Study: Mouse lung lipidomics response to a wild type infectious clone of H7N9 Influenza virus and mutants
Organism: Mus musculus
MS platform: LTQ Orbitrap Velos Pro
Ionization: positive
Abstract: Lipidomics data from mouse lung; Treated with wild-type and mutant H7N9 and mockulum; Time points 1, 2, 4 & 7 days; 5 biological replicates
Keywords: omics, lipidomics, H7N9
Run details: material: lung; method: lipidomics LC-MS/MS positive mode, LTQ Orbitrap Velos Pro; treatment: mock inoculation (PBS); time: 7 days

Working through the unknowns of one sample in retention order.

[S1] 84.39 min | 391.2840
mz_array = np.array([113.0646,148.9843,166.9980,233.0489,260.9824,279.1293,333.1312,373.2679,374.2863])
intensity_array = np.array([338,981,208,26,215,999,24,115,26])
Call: Best ion formula, uncertain: C24H39O4+. Another ion of the same compound would help confirm this. Some main peaks are unassigned, so the spectrum may be mixed.

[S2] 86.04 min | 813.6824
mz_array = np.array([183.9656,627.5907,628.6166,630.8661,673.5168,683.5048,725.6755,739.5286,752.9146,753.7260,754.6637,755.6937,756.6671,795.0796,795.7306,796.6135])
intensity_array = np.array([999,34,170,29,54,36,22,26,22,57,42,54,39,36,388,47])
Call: Best ion formula, uncertain: C47H94N2O6P+.

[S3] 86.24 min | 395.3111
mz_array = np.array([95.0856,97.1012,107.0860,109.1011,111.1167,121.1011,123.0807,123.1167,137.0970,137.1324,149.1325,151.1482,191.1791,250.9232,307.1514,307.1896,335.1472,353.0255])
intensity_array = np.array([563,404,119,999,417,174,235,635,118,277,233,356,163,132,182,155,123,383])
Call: Low-mass fragments fit 151.1482 C11H19+, 149.1325 C11H17+, 137.1324 C10H17+, 123.1167 C9H15+, 123.0807 C8H11O+, 121.1011 C9H13+, 111.1167 C8H15+, 109.1011 C8H13+, 107.0860 C8H11+, 97.1012 C7H13+, 95.0856 C7H11+.

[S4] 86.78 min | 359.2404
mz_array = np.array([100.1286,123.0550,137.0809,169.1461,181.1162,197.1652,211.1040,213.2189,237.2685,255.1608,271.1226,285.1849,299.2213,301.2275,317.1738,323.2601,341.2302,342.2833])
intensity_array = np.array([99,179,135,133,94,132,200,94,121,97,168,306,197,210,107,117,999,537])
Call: Mass differences fit H2O to 341.2302. Low-mass fragments fit 137.0809 C5H13O4+.

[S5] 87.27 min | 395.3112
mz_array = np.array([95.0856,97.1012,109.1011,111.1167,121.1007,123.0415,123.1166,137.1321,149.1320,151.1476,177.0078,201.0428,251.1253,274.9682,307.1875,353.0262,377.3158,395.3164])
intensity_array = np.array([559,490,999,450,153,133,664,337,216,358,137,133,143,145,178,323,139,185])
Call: Low-mass fragments fit 151.1476 C11H19+, 149.1320 C11H17+, 137.1321 C10H17+, 123.1166 C9H15+, 121.1007 C9H13+, 111.1167 C8H15+, 109.1011 C8H13+, 97.1012 C7H13+, 95.0856 C7H11+.

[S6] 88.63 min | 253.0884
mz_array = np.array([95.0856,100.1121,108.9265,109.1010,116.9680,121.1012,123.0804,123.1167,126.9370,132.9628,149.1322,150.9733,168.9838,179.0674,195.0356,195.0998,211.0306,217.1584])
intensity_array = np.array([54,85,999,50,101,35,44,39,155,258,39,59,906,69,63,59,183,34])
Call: Low-mass fragments fit 95.0856 C7H11+.

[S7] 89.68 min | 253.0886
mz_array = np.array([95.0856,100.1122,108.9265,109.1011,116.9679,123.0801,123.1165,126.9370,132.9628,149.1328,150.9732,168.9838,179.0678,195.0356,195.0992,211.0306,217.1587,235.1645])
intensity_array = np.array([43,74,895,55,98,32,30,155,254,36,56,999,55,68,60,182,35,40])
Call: Low-mass fragments fit 109.1011 C8H13+.
